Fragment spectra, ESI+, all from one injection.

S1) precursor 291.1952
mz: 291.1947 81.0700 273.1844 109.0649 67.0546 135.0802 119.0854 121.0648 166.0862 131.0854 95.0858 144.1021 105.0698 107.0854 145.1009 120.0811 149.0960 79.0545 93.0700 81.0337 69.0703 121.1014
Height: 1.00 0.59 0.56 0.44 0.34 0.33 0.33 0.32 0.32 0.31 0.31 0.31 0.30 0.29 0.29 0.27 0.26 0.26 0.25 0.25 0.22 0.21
Mass differences fit H2O to 273.1844. By mass alone: 145.1009 C11H13+, 131.0854 C10H11+, 121.0648 C8H9O+, 119.0854 C9H11+, 109.0649 C7H9O+, 107.0854 C8H11+, 105.0698 C8H9+, 95.0858 C7H11+, 93.0700 C7H9+, 81.0700 C6H9+, 81.0337 C5H5O+, 79.0545 C6H7+, 69.0703 C5H9+, 67.0546 C5H7+. It comes off at 3.0 min.

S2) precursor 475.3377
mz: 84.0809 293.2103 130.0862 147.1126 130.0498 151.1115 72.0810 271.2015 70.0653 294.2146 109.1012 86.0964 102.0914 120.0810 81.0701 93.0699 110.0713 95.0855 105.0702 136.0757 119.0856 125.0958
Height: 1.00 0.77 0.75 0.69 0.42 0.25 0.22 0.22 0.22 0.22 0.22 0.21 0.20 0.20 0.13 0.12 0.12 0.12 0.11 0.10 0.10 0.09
By mass alone: 147.1126 C6H15N2O2+, 130.0498 C5H8NO3+, 120.0810 C8H10N+, 119.0856 C9H11+, 109.1012 C8H13+, 105.0702 C8H9+, 102.0914 C5H12NO+, 95.0855 C7H11+, 93.0699 C7H9+, 86.0964 C5H12N+, 84.0809 C5H10N+, 81.0701 C6H9+, 72.0810 C4H10N+, 70.0653 C4H8N+. Often a marker: 120.0810 (phenylalanine immonium), 86.0964 (leucine or isoleucine immonium), 84.0809 (lysine or pipecolate immonium); isomers are possible. Candidate ion formulas, none certain: C24H47N2O7+, score 0.28. It comes off at 2.9 min.

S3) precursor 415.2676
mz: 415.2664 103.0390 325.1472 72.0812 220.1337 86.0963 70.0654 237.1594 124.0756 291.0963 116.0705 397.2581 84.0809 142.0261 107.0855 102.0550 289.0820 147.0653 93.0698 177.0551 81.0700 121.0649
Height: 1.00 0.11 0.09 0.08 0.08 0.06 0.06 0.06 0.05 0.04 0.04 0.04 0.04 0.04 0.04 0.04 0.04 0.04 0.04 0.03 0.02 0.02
Mass differences fit H2O to 397.2581. By mass alone: 121.0649 C8H9O+, 116.0705 C5H10NO2+, 107.0855 C8H11+, 103.0390 C4H7O3+, 102.0550 C4H8NO2+, 93.0698 C7H9+, 86.0963 C5H12N+, 84.0809 C5H10N+, 81.0700 C6H9+, 72.0812 C4H10N+, 70.0654 C4H8N+. Often a marker: 86.0963 (leucine or isoleucine immonium), 84.0809 (lysine or pipecolate immonium), 70.0654 (proline immonium); isomers are possible. It comes off at 3.0 min.

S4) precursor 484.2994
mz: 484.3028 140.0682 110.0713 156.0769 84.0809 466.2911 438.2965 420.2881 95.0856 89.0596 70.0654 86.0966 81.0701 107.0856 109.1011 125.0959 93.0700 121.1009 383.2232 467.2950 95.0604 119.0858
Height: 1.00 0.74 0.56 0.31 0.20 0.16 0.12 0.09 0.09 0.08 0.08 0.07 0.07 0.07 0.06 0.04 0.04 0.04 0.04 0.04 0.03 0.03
Tentative composition C24H42N3O7+. A better scan would help confirm this. (p = 0.71). It comes off at 3.0 min.
Peaks:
- 70.0654: C4H8N+
- 81.0701: C6H9+
- 84.0809: C5H10N+
- 86.0966: C5H12N+
- 93.0700: C7H9+
- 95.0604: C5H7N2+
- 95.0856: C7H11+
- 107.0856: C8H11+
- 109.1011: C8H13+
- 110.0713: C5H8N3+
- 119.0858: C9H11+
- 125.0959: C8H13O+
- 156.0769: C6H10N3O2+
- 438.2965: C23H40N3O5+
- 466.2911: C24H40N3O6+
- 484.3028: C24H42N3O7+ (precursor)

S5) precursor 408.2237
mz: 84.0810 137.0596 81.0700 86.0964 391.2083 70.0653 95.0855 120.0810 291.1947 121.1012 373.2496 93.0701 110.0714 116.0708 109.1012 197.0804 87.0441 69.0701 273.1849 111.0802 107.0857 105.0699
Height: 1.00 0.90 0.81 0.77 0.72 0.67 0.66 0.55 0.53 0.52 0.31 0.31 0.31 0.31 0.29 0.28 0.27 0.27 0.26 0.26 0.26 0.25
By mass alone: 120.0810 C8H10N+, 116.0708 C5H10NO2+, 109.1012 C8H13+, 107.0857 C8H11+, 105.0699 C8H9+, 95.0855 C7H11+, 93.0701 C7H9+, 87.0441 C4H7O2+, 86.0964 C5H12N+, 84.0810 C5H10N+, 81.0700 C6H9+, 70.0653 C4H8N+, 69.0701 C5H9+. Often a marker: 120.0810 (phenylalanine immonium), 86.0964 (leucine or isoleucine immonium), 84.0810 (lysine or pipecolate immonium); isomers are possible. It comes off at 2.9 min.

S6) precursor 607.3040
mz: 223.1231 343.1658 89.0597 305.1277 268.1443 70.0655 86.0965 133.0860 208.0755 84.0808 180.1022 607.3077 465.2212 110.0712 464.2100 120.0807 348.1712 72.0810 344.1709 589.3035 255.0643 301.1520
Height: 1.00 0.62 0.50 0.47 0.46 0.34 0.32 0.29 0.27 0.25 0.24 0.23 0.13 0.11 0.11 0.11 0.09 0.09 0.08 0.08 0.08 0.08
By mass alone: 133.0860 C6H13O3+, 120.0807 C8H10N+, 110.0712 C5H8N3+, 89.0597 C4H9O2+, 86.0965 C5H12N+, 84.0808 C5H10N+, 72.0810 C4H10N+, 70.0655 C4H8N+. Often a marker: 133.0860 (polyethylene glycol unit), 89.0597 (polyethylene glycol unit), 86.0965 (leucine or isoleucine immonium); isomers are possible. Candidate ion formulas, none certain: C31H47N2O8S+, score 0.10. It comes off at 2.9 min.

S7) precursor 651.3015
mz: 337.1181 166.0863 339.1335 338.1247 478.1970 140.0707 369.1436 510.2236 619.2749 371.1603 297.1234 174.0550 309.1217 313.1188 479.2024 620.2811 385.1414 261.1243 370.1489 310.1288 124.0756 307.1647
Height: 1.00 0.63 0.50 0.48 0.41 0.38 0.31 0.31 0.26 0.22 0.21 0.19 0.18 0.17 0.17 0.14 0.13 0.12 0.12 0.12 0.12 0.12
C34H43N4O9+; most likely C34H42N4O9 as [M+H]+. No structure assigned. (p = 0.88). It comes off at 2.9 min.
Peaks:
- 124.0756: C7H10NO+
- 140.0707: C7H10NO2+
- 166.0863: C9H12NO2+
- 174.0550: C10H8NO2+
- 261.1243: C14H17N2O3+
- 297.1234: C17H17N2O3+
- 307.1647: C16H23N2O4+
- 309.1217: C18H17N2O3+
- 310.1288: C15H20NO6+
- 313.1188: C17H17N2O4+
- 337.1181: C19H17N2O4+
- 338.1247: C16H20NO7+
- 339.1335: C19H19N2O4+
- 369.1436: C20H21N2O5+
- 371.1603: C20H23N2O5+
- 478.1970: C26H28N3O6+
- 510.2236: C27H32N3O7+
- 619.2749: C33H39N4O8+
- 620.2811: C33H40N4O8+•

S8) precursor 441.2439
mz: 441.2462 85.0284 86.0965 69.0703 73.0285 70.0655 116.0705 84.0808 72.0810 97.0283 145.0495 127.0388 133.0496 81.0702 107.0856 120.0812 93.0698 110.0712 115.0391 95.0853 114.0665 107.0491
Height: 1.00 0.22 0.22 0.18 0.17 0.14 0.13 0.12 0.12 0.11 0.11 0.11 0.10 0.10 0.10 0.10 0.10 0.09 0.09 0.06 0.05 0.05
By mass alone: 120.0812 C8H10N+, 116.0705 C5H10NO2+, 115.0391 C5H7O3+, 110.0712 C5H8N3+, 107.0856 C8H11+, 95.0853 C7H11+, 93.0698 C7H9+, 86.0965 C5H12N+, 85.0284 C4H5O2+, 84.0808 C5H10N+, 81.0702 C6H9+, 73.0285 C3H5O2+, 72.0810 C4H10N+, 70.0655 C4H8N+, 69.0703 C5H9+. Often a marker: 120.0812 (phenylalanine immonium), 110.0712 (histidine immonium), 86.0965 (leucine or isoleucine immonium); isomers are possible. Candidate ion formulas, none certain: C18H37N2O10+, score 0.26. It comes off at 2.9 min.

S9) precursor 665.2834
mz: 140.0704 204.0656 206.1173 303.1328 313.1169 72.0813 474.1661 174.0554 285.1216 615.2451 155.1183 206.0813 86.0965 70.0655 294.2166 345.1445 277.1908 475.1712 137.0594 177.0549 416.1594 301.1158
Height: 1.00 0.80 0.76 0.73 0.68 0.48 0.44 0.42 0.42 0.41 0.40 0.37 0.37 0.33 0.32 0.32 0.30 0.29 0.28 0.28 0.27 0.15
C34H41N4O10+; most likely C34H40N4O10 as [M+H]+. No structure assigned. (p = 0.77). It comes off at 2.9 min.
Peaks:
- 70.0655: C4H8N+
- 72.0813: C4H10N+
- 86.0965: C5H12N+
- 137.0594: C8H9O2+
- 140.0704: C7H10NO2+
- 155.1183: C8H15N2O+
- 174.0554: C10H8NO2+
- 177.0549: C10H9O3+
- 204.0656: C11H10NO3+
- 206.0813: C11H12NO3+
- 206.1173: C12H16NO2+
- 277.1908: C16H25N2O2+
- 285.1216: C13H19NO6+•
- 294.2166: C16H28N3O2+
- 303.1328: C16H19N2O4+
- 313.1169: C17H17N2O4+
- 345.1445: C18H21N2O5+
- 416.1594: C24H22N3O4+
- 474.1661: C26H24N3O6+
- 475.1712: C23H27N2O9+
- 615.2451: C33H35N4O8+

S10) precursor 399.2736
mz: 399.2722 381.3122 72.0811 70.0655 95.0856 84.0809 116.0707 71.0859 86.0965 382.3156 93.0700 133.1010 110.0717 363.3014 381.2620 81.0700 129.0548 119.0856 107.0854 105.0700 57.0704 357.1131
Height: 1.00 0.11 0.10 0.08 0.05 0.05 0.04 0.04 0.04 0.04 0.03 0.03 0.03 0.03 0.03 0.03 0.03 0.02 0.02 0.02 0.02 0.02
Mass differences fit H2O to 381.2620. By mass alone: 133.1010 C10H13+, 129.0548 C6H9O3+, 119.0856 C9H11+, 116.0707 C5H10NO2+, 107.0854 C8H11+, 105.0700 C8H9+, 95.0856 C7H11+, 93.0700 C7H9+, 86.0965 C5H12N+, 84.0809 C5H10N+, 81.0700 C6H9+, 72.0811 C4H10N+, 71.0859 C5H11+, 70.0655 C4H8N+, 57.0704 C4H9+. Often a marker: 86.0965 (leucine or isoleucine immonium), 84.0809 (lysine or pipecolate immonium), 70.0655 (proline immonium); isomers are possible. It comes off at 3.0 min.

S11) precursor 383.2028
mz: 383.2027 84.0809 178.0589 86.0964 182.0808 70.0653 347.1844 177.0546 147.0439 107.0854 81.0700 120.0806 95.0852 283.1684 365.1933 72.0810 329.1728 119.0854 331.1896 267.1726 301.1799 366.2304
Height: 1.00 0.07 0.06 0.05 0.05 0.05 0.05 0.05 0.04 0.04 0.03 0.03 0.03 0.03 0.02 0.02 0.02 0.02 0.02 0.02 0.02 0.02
Mass differences fit H2O to 365.1933, 3 H2O to 329.1728. By mass alone: 120.0806 C8H10N+, 119.0854 C9H11+, 107.0854 C8H11+, 95.0852 C7H11+, 86.0964 C5H12N+, 84.0809 C5H10N+, 81.0700 C6H9+, 72.0810 C4H10N+, 70.0653 C4H8N+. Often a marker: 120.0806 (phenylalanine immonium), 86.0964 (leucine or isoleucine immonium), 84.0809 (lysine or pipecolate immonium); isomers are possible. It comes off at 2.9 min.

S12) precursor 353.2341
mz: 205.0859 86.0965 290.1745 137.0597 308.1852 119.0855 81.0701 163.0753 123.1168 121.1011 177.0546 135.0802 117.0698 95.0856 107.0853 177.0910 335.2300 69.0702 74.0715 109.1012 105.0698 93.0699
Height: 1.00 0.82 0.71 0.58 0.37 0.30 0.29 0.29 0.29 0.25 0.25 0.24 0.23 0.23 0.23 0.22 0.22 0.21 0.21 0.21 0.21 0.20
By mass alone: 123.1168 C9H15+, 119.0855 C9H11+, 117.0698 C9H9+, 109.1012 C8H13+, 107.0853 C8H11+, 105.0698 C8H9+, 95.0856 C7H11+, 93.0699 C7H9+, 86.0965 C5H12N+, 81.0701 C6H9+, 74.0715 C2H8N3+, 69.0702 C5H9+. Often a marker: 86.0965 (leucine or isoleucine immonium); isomers are possible. It comes off at 3.0 min.

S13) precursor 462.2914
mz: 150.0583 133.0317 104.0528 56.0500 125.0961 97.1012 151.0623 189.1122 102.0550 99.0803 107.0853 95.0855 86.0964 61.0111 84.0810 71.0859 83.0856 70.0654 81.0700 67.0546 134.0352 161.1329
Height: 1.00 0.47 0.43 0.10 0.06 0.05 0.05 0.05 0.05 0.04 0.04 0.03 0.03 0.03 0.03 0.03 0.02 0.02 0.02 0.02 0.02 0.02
Tentative composition C23H44NO6S+. (p = 0.72). It comes off at 3.0 min.
Peaks:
- 56.0500: C3H6N+
- 97.1012: C7H13+
- 102.0550: C4H8NO2+
- 104.0528: C4H10NS+
- 125.0961: C8H13O+
- 133.0317: C5H9O2S+
- 150.0583: C5H12NO2S+
- 189.1122: C9H17O4+

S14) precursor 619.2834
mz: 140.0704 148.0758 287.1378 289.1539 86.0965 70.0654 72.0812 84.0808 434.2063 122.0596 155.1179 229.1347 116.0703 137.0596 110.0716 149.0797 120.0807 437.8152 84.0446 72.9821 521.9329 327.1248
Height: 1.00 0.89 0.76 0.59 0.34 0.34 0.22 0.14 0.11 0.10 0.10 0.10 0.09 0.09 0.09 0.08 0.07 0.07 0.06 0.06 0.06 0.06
By mass alone: 155.1179 C8H15N2O+, 120.0807 C8H10N+, 116.0703 C5H10NO2+, 86.0965 C5H12N+, 84.0808 C5H10N+, 84.0446 C4H6NO+, 72.0812 C4H10N+, 70.0654 C4H8N+. Often a marker: 86.0965 (leucine or isoleucine immonium), 70.0654 (proline immonium); isomers are possible. It comes off at 3.0 min.

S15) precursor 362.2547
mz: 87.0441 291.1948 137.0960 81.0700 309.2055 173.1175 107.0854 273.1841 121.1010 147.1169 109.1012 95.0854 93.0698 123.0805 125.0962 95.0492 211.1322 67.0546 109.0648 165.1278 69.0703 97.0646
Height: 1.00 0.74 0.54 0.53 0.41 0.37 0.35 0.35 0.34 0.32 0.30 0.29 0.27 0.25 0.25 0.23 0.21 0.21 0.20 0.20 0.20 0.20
Tentatively delta14-9-PhytoF, CCC(O)C=CC(O)C1CC(O)C(CCCCCCCC(=O)O)O1 or a related isomer (C18H32O6, [M+NH4]+). (p = 0.59). It comes off at 2.9 min.
Possible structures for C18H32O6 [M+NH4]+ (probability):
- delta14-10-PhytoF, CCC(O)C=CC1OC(C(O)CCCCCCCC(=O)O)CC1O: 13%
- delta14-9-PhytoF, CCC(O)C=CC(O)C1CC(O)C(CCCCCCCC(=O)O)O1: 9%
- delta10-13-PhytoF, CCC1OC(C(O)C=CC(O)CCCCCCCC(=O)O)CC1O: 4%
- FA 18:2+4O, CCC(O)C1CC(O)C(C=CC(O)CCCCCCCC(=O)O)O1: 4%
- something else: 70%
Peaks:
- 67.0546: C5H7+
- 69.0703: C5H9+
- 81.0700: C6H9+
- 87.0441: C4H7O2+
- 93.0698: C7H9+
- 95.0492: C6H7O+
- 95.0854: C7H11+
- 97.0646: C6H9O+
- 107.0854: C8H11+
- 109.0648: C7H9O+
- 109.1012: C8H13+
- 123.0805: C8H11O+
- 125.0962: C8H13O+
- 137.0960: C9H13O+
- 147.1169: C11H15+
- 165.1278: C11H17O+
- 173.1175: C9H17O3+
- 273.1841: C18H25O2+
- 291.1948: C18H27O3+
- 309.2055: C18H29O4+

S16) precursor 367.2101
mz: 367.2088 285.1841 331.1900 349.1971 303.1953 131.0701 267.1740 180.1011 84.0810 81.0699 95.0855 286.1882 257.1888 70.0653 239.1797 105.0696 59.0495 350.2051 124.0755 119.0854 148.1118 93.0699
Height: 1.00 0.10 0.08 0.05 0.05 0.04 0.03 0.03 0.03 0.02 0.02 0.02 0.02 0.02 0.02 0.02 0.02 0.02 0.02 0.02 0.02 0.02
Mass differences fit 2 H2O to 331.1900, CH2O2 + H2O to 303.1953. By mass alone: 148.1118 C10H14N+, 119.0854 C9H11+, 105.0696 C8H9+, 95.0855 C7H11+, 93.0699 C7H9+, 84.0810 C5H10N+, 81.0699 C6H9+, 70.0653 C4H8N+, 59.0495 C3H7O+. Often a marker: 84.0810 (lysine or pipecolate immonium), 70.0653 (proline immonium); isomers are possible. It comes off at 3.0 min.

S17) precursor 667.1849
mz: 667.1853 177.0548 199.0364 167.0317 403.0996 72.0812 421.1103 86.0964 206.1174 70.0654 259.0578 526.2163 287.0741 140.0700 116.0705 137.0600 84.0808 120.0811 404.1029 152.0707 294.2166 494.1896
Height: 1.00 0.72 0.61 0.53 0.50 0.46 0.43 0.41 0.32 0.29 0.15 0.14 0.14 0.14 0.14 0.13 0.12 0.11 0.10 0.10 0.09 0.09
By mass alone: 152.0707 C8H10NO2+, 120.0811 C8H10N+, 116.0705 C5H10NO2+, 86.0964 C5H12N+, 84.0808 C5H10N+, 72.0812 C4H10N+, 70.0654 C4H8N+. Often a marker: 120.0811 (phenylalanine immonium), 86.0964 (leucine or isoleucine immonium), 84.0808 (lysine or pipecolate immonium); isomers are possible. It comes off at 2.9 min.

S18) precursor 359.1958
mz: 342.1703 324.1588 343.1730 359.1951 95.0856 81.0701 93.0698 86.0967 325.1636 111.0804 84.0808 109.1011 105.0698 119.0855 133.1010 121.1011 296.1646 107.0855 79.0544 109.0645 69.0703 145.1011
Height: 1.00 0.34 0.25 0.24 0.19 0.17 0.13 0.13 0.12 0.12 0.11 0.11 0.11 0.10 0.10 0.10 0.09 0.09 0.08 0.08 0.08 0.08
C20H27N2O4+; most likely C20H26N2O4 as [M+H]+. No structure assigned. A better scan would help confirm this. (p = 0.74). It comes off at 3.0 min.
Possible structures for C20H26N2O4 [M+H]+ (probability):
- O=C(O)CCCCCCCC1NC(C(=O)O)Cc2c1[nH]c1ccccc21 (in silico): 16%
- something else: 84%
Peaks:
- 69.0703: C5H9+
- 79.0544: C6H7+
- 81.0701: C6H9+
- 84.0808: C5H10N+
- 86.0967: C5H12N+
- 93.0698: C7H9+
- 95.0856: C7H11+
- 105.0698: C8H9+
- 107.0855: C8H11+
- 109.0645: C7H9O+
- 109.1011: C8H13+
- 111.0804: C7H11O+
- 119.0855: C9H11+
- 133.1010: C10H13+
- 145.1011: C11H13+
- 296.1646: C19H22NO2+
- 324.1588: C20H22NO3+
- 342.1703: C20H24NO4+
- 359.1951: C20H27N2O4+ (precursor)

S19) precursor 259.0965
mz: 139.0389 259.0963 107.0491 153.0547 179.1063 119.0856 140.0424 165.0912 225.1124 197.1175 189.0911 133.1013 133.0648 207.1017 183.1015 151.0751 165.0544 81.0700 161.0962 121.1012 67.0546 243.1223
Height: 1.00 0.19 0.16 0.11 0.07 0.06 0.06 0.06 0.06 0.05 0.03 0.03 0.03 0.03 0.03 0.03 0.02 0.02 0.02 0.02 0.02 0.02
C15H15O4+; most likely C15H14O4 as [M+H]+. No structure assigned. (p = 0.86). It comes off at 3.0 min.
Possible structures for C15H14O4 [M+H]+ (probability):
- Apigeniflavan, Oc1ccc(C2CCc3c(O)cc(O)cc3O2)cc1: 13%
- 5'-Hydroxyequol, Oc1ccc(C2COc3cc(O)cc(O)c3C2)cc1: 11%
- something else: 76%
Peaks:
- 107.0491: C7H7O+
- 119.0856: C9H11+
- 139.0389: C7H7O3+
- 153.0547: C8H9O3+
- 259.0963: C15H15O4+ (precursor)

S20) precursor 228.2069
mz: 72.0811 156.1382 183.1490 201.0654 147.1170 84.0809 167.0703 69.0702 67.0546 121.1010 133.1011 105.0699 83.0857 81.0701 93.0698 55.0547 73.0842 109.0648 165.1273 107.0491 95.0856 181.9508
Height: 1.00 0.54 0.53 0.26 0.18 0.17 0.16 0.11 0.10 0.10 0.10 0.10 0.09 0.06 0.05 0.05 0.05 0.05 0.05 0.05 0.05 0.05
The ion is C12H26N3O+. A better scan would help confirm this. (p = 0.94). It comes off at 2.9 min.
Peaks:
- 55.0547: C4H7+
- 67.0546: C5H7+
- 69.0702: C5H9+
- 72.0811: C4H10N+
- 81.0701: C6H9+
- 83.0857: C6H11+
- 84.0809: C5H10N+
- 93.0698: C7H9+
- 95.0856: C7H11+
- 105.0699: C8H9+
- 107.0491: C7H7O+
- 109.0648: C7H9O+
- 156.1382: C9H18NO+
- 183.1490: C10H19N2O+

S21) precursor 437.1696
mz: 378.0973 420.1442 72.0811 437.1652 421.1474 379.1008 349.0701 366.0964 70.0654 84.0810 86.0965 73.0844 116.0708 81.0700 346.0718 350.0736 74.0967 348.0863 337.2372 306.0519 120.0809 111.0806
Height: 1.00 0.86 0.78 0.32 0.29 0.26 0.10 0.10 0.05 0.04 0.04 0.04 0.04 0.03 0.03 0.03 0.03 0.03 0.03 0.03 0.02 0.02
Tentative composition C24H25N2O6+. A better scan would help confirm this. (p = 0.79). It comes off at 2.9 min.
Peaks:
- 70.0654: C4H8N+
- 72.0811: C4H10N+
- 84.0810: C5H10N+
- 86.0965: C5H12N+
- 349.0701: C20H13O6+
- 366.0964: C20H16NO6+
- 378.0973: C21H16NO6+
- 420.1442: C24H22NO6+

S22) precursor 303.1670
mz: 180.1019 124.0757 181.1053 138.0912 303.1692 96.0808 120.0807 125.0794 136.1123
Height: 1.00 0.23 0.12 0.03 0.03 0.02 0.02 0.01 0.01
Candidate ion formulas, none certain: C12H23N4O5+, score 0.09. It comes off at 3.0 min.

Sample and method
Species: Mus musculus
Instrument: Q Exactive
Preparation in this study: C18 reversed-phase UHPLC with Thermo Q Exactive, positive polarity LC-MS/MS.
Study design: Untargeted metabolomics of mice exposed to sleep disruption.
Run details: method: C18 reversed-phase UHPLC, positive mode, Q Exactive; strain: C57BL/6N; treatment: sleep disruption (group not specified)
Dataset: ONR MouseStudy
Repository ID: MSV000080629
